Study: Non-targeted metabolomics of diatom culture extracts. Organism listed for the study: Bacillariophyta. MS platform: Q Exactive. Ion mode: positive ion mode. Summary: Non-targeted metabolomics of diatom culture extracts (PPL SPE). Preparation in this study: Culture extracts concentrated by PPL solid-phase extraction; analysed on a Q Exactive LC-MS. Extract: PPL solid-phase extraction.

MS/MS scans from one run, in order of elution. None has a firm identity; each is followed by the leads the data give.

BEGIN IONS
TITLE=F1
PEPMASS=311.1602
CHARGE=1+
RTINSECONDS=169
86.097 999 C5H12N+
103.039 181 C4H7O3+
124.076 305 C7H10NO+ loss of C8H13NO4
125.079 179
179.118 199 C10H15N2O+ loss of C5H8O4
198.076 162 C9H12NO4+ loss of C6H11NO
203.119 277 C12H15N2O+ loss of C3H8O4
247.108 156 C13H15N2O3+ loss of C2H8O2
265.118 124 C13H17N2O4+ loss of C2H6O
275.103 457
293.114 738
293.149 245 C15H21N2O4+ loss of H2O
294.097 104
311.161 847 C15H23N2O5+ precursor
END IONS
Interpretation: C15H23N2O5+; most likely C15H22N2O5 as [M+H]+. No structure assigned.

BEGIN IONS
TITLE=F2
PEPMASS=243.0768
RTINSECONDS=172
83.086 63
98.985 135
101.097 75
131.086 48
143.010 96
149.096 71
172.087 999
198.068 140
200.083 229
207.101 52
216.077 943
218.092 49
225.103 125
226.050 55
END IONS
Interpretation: Low-mass fragments fit 101.097 C6H13O+. No formula scored well. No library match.

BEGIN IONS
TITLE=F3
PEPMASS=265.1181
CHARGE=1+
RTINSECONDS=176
122.072 105
123.079 129
151.075 43 C9H11O2+ loss of C4H6N2O2
204.139 42
219.114 44 C12H15N2O2+ loss of CH2O2
219.138 117
220.090 61
221.129 51 C12H17N2O2+ loss of CO2
229.098 470 C13H13N2O2+ loss of 2 H2O
237.118 67
247.074 55
247.108 533 C13H15N2O3+ loss of H2O
247.135 158
265.117 999 C13H17N2O4+ precursor
END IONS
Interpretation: C13H17N2O4+; most likely C13H16N2O4 as [M+H]+. No structure assigned.

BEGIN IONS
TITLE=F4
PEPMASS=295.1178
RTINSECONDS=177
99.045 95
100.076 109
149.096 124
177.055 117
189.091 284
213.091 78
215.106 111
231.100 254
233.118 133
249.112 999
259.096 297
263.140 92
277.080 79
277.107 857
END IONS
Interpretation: Precursor loses H2O to 277.107, 2 H2O to 259.096, CH2O2 to 249.112. Low-mass fragments fit 100.076 C5H10NO+, 99.045 C5H7O2+. No formula scored well. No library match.

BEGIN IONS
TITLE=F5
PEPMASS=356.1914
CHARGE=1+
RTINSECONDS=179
87.045 108 C4H7O2+
103.039 999 C4H7O3+
103.076 202 C5H11O2+
147.065 112 C6H11O4+
163.097 88 C7H15O4+ loss of C7H15NO5
191.091 159 C8H15O5+ loss of C6H15NO4
235.118 128 C10H19O6+ loss of C4H11NO3
265.128 619 C11H21O7+ loss of C3H9NO2
275.111 208
303.107 88
309.116 124
311.134 252 C12H23O9+ loss of C2H7N
339.127 153
356.192 332 C14H30NO9+ precursor
END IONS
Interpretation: Best ion formula, uncertain: C14H30NO9+.

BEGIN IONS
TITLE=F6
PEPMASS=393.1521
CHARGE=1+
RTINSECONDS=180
204.088 149 C9H10N5O+ loss of C7H11NO5
216.088 959 C10H10N5O+ loss of C6H11NO5
230.104 49
240.088 186
242.104 182 C12H12N5O+ loss of C4H9NO5
257.115 64
258.098 66
260.114 46 C12H14N5O2+ loss of C4H7NO4
286.094 999 C13H12N5O3+ loss of C3H9NO3
315.120 87 C14H15N6O3+ loss of C2H6O3
343.115 136 C15H15N6O4+ loss of CH6O2
361.127 62 C15H17N6O5+ loss of CH4O
375.154 36
393.155 407 C16H21N6O6+ precursor
END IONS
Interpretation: Best ion formula, uncertain: C16H21N6O6+.
Possible structures for C16H20N6O6 [M+H]+ (probability): 0.25 COC(=O)NC(C(=O)OC)C(O)Cc1c(C)nc2n(C)c3nc[nH]c3c(=O)n12 | 0.03 COC(Cc1c(C)nc2n(C)c3nc[nH]c3c(=O)n12)C(NC(=O)CO)C(=O)O (in silico) | 0.72 not listed

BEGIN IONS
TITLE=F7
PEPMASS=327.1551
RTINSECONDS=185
154.086 979 C8H12NO2+ loss of C7H11NO4
180.088 254
181.092 292
203.082 191
222.112 284 C12H16NO3+ loss of C3H7NO3
249.087 999 C12H13N2O4+ loss of C3H10O2
250.107 333 C13H16NO4+ loss of C2H7NO2
267.098 275 C12H15N2O5+ loss of C3H8O
277.082 931
282.133 238 C14H20NO5+ loss of CH3NO
295.093 325
309.107 445
310.128 764 C15H20NO6+ loss of NH3
327.155 963 C15H23N2O6+ precursor
END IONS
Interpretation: Best ion formula, uncertain: C15H23N2O6+.

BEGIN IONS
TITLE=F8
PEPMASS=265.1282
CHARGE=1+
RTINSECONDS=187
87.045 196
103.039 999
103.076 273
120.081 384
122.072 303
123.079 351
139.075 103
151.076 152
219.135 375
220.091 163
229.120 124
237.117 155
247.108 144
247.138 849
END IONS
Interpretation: Precursor loses C6H10O5 to 103.076. Low-mass fragments fit 122.072 C6H8N3+, 120.081 C8H10N+, 103.076 C5H11O2+, 103.039 C4H7O3+. No formula scored well. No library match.

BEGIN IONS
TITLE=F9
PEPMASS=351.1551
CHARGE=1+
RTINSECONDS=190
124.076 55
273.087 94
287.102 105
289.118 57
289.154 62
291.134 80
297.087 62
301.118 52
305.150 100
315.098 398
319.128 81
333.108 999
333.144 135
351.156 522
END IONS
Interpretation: Best ion formula, uncertain: C17H23N2O6+. This ion alone may not settle the call.

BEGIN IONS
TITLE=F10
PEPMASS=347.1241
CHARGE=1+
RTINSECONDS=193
83.050 24 C5H7O+
95.050 33 C6H7O+
97.065 25 C6H9O+
99.044 21 C5H7O2+
109.065 29 C7H9O+
111.045 23 C6H7O2+
135.081 24
178.050 54 C9H8NO3+ loss of C8H11NO3
208.134 26
255.150 32
301.117 28
329.113 91 C17H17N2O5+ loss of H2O
329.149 40
347.124 999 C17H19N2O6+ precursor
END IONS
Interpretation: Best ion formula, uncertain: C17H19N2O6+.
Possible structures for C17H18N2O6 [M+H]+ (probability): 0.29 Miraxanthin V, O=C(O)C1=CC(=CC=NCCc2ccc(O)c(O)c2)CC(C(=O)O)N1 | 0.71 not listed

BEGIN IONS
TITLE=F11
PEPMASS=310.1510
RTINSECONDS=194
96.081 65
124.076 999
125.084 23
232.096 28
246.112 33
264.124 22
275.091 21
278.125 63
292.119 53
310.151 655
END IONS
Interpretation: Low-mass fragments fit 124.076 C7H10NO+, 96.081 C6H10N+. No formula scored well. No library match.

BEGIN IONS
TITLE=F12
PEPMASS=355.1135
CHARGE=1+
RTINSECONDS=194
229.098 66 C13H13N2O2+ loss of C2H6O6
233.093 35
257.092 246 C14H13N2O3+ loss of CH6O5
273.086 59 C14H13N2O4+ loss of CH6O4
275.103 273 C14H15N2O4+ loss of CH4O4
277.082 42 C13H13N2O5+ loss of C2H6O3
291.096 48
293.114 53 C14H17N2O5+ loss of CH2O3
295.092 53 C13H15N2O6+ loss of C2H4O2
301.081 37
319.092 169 C15H15N2O6+ loss of 2 H2O
337.103 999 C15H17N2O7+ loss of H2O
337.137 49
355.114 263 C15H19N2O8+ precursor
END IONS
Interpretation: C15H19N2O8+; most likely C15H18N2O8 as [M+H]+. No structure assigned.
Possible structures for C15H18N2O8 [M+H]+ (probability): 0.08 O=C(O)CCCC(NC=CC1=CC(C(=O)O)=NC(C(=O)O)C1)C(=O)O (in silico) | 0.04 Nc1c(CC(=O)O)c(N)c(CC(=O)O)c(CC(=O)O)c1CCC(=O)O | 0.03 Nc1c(CCC(=O)O)c(CC(=O)O)c(N)c(CC(=O)O)c1CC(=O)O | 0.85 not listed

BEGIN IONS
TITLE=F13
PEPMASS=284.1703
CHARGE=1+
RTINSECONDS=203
87.045 28
89.060 179 C4H9O2+ loss of C7H17NO5
103.039 43 C4H7O3+ loss of C7H19NO4
103.076 39
117.055 999 C5H9O3+ loss of C6H17NO4
121.086 20
133.086 171
161.081 57
207.122 24
255.960 22
267.144 214 C11H23O7+ loss of NH3
END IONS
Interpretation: [M+NH4]+ of C11H22O7; best candidate, uncertain: COC(=O)COCCOCCOCCOCCO.
Possible structures for C11H22O7 [M+NH4]+ (probability): 0.69 COC(=O)COCCOCCOCCOCCO | 0.31 not listed

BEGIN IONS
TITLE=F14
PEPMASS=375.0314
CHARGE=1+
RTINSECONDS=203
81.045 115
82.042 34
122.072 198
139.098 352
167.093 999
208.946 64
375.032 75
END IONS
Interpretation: Formula candidates: C9H13N4NaO9P+ (97% of fragment height); C16H12ClN4O3S+ (80% of fragment height). The first would be C9H13N4O9P as [M+Na]+. Under C9H13N4NaO9P+: peaks explained: 208.946 C2H3NaO8P+, 167.093 C7H11N4O+, 139.098 C6H11N4+, 122.072 C6H8N3+, 81.045 C4H5N2+. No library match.

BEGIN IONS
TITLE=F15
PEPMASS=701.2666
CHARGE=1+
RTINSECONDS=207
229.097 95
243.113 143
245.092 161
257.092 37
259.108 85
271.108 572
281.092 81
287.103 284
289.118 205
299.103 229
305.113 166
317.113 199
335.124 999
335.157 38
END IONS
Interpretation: Formula candidates: C33H41N4O13+ (100% of fragment height). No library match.

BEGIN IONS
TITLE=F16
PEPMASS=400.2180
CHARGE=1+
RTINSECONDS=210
87.045 108 C4H7O2+
103.039 999 C4H7O3+
103.076 104 C5H11O2+
133.086 68
147.065 215 C6H11O4+
191.091 140 C8H15O5+
235.118 136 C10H19O6+ loss of C6H15NO4
279.144 374 C12H23O7+ loss of C4H11NO3
309.155 231 C13H25O8+ loss of C3H9NO2
319.122 69
347.117 89
355.160 167 C14H27O10+ loss of C2H7N
365.129 125
400.224 294
END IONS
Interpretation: C16H34NO10+; most likely C16H30O10 as [M+NH4]+. No structure assigned.
Possible structures for C16H30O10 [M+NH4]+ (probability): 0.14 CCOC(=O)COCCOCCOCCOCCOCCOCC(=O)O (in silico) | 0.05 COC(=O)CCOCCOCCOCCOCCOCCOCC(=O)O | 0.81 not listed

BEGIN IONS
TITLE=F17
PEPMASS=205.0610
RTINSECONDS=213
81.070 14
95.086 14
113.060 14
121.065 30 C8H9O+ loss of C2N2O2
123.081 11
131.086 13
145.101 11
147.055 248 C8H7N2O+ loss of C2H2O2
148.039 45 C8H6NO2+ loss of C2H3NO
159.080 21
159.117 11
161.071 13 C9H9N2O+ loss of CO2
163.111 17
205.061 999 C10H9N2O3+ precursor
END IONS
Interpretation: [M+H]+ of C10H8N2O3; probably O=C(O)Cn1cnc2ccccc2c1=O or a near isomer.
Possible structures for C10H8N2O3 [M+H]+ (probability): 0.16 O=C(O)Cn1cnc2ccccc2c1=O | 0.84 not listed

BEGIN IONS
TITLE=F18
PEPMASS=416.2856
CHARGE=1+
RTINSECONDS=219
89.060 991 C4H9O2+
95.050 270 C6H7O+
133.086 999
177.113 369 C8H17O4+
190.098 804
317.103 293
317.139 250
335.113 450
345.134 242
353.124 262
363.108 432
363.145 345
371.228 625 C16H35O9+ loss of C2H7N
381.118 558
END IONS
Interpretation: C18H42NO9+; most likely C18H38O9 as [M+NH4]+. No structure assigned. A better scan would help confirm this.
Possible structures for C18H38O9 [M+NH4]+ (probability): 0.30 3,6,9,12,15,18,21,24-octaoxahexacosan-1-ol, CCOCCOCCOCCOCCOCCOCCOCCOCCO | 0.70 not listed

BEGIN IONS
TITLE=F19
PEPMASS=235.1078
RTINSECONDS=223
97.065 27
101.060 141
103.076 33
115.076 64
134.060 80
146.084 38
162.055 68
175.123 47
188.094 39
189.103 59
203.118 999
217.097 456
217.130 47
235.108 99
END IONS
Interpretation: The ion is C12H15N2O3+.

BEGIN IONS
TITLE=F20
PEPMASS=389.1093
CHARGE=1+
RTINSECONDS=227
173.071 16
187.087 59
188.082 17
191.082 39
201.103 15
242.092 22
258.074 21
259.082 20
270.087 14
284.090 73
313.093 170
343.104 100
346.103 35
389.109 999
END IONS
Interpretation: Precursor loses HNCO to 346.103, CH2O2 to 343.104. Formula candidates: C17H17N4O7+ (100% of fragment height). The first would be C17H16N4O7 as [M+H]+. Under C17H17N4O7+: fragments: 346.103 C16H16N3O6+, 343.104 C16H15N4O5+, 313.093 C15H13N4O4+, 270.087 C14H12N3O3+, 242.092 C13H12N3O2+, 201.103 C12H13N2O+, 191.082 C10H11N2O2+, 188.082 C10H10N3O+, 187.087 C11H11N2O+, 173.071 C10H9N2O+. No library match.

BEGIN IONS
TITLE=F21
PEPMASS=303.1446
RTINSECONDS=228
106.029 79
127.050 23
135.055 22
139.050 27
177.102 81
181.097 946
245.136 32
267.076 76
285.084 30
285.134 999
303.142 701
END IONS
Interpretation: Precursor loses H2O to 285.134. Formula candidates: C15H19N4O3+ (87% of fragment height). The first would be C15H18N4O3 as [M+H]+. Under C15H19N4O3+: fragment formulas: 285.134 C15H17N4O2+, 181.097 C9H13N2O2+, 177.102 C10H13N2O+, 106.029 C6H4NO+. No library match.

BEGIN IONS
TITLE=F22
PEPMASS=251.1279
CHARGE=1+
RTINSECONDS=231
83.050 306 C5H7O+ loss of C9H12O3
93.070 209 C7H9+ loss of C7H10O4
121.065 764 C8H9O+ loss of C6H10O3
123.081 999
147.080 156 C10H11O+ loss of C4H8O3
149.060 508 C9H9O2+ loss of C5H10O2
151.123 162
163.112 337 C11H15O+ loss of C3H4O3
164.082 305
167.070 346 C9H11O3+ loss of C5H8O
177.055 154 C10H9O3+ loss of C4H10O
205.119 301
233.090 194
233.113 391
END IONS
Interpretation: C14H19O4+; most likely C14H18O4 as [M+H]+. No structure assigned.

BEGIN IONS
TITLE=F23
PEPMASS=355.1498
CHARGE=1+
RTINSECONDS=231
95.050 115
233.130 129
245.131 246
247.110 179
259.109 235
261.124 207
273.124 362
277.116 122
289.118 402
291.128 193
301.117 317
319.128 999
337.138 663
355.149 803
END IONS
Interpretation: C16H23N2O7+; most likely C16H22N2O7 as [M+H]+. No structure assigned.

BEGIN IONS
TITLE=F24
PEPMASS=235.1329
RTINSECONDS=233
83.050 219 C5H7O+ loss of C9H12O2
95.086 129 C7H11+ loss of C7H8O3
105.070 184 C8H9+ loss of C6H10O3
109.065 327 C7H9O+ loss of C7H10O2
123.081 263
151.075 273 C9H11O2+ loss of C5H8O
173.107 128
175.075 155 C11H11O2+ loss of C3H8O
175.111 287 C12H15O+ loss of C2H4O2
177.091 133 C11H13O2+ loss of C3H6O
189.127 163 C13H17O+ loss of CH2O2
193.122 464 C12H17O2+ loss of C2H2O
203.118 999
217.121 143
END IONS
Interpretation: The ion is C14H19O3+.

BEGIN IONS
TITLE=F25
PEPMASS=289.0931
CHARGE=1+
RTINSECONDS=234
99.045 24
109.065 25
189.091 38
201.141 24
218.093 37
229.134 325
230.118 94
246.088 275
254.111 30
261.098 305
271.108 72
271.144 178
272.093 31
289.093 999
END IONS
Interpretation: Precursor loses CO to 261.098, HNCO to 246.088. Low-mass fragments fit 109.065 C7H9O+, 99.045 C5H7O2+. No formula scored well. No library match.

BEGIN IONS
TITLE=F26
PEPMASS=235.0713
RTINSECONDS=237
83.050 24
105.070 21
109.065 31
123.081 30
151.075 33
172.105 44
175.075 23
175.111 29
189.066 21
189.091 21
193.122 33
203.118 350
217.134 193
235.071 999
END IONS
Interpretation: Low-mass fragments fit 109.065 C7H9O+, 105.070 C8H9+, 83.050 C5H7O+. No formula scored well. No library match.

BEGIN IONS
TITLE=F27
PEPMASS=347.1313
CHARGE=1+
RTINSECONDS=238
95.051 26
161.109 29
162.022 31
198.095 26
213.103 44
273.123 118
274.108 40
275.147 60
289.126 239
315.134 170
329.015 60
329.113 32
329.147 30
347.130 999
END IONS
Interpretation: No formula scored well. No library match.

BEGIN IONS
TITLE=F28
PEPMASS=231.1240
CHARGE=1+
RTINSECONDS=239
107.086 105 C8H11+ loss of C4H4N4O
109.065 127 C7H9O+ loss of C5H6N4
125.096 125 C8H13O+ loss of C4H2N4
127.076 213
149.096 107
153.091 123
154.094 312
155.070 104
167.107 127
185.117 136
186.103 263 C11H12N3+ loss of CH3NO
196.105 139
214.098 247 C12H12N3O+ loss of NH3
231.125 999 C12H15N4O+ precursor
END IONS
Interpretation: C12H15N4O+; most likely C12H14N4O as [M+H]+. No structure assigned.

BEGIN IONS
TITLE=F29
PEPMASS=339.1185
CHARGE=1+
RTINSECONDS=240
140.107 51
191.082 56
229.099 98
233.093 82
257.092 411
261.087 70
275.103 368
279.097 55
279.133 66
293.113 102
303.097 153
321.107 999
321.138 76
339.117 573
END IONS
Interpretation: Precursor loses H2O to 321.107, 2 H2O to 303.097, CH2O2 to 293.113, CH2O2 + H2O to 275.103. Low-mass fragments fit 140.107 C8H14NO+. No formula scored well. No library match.
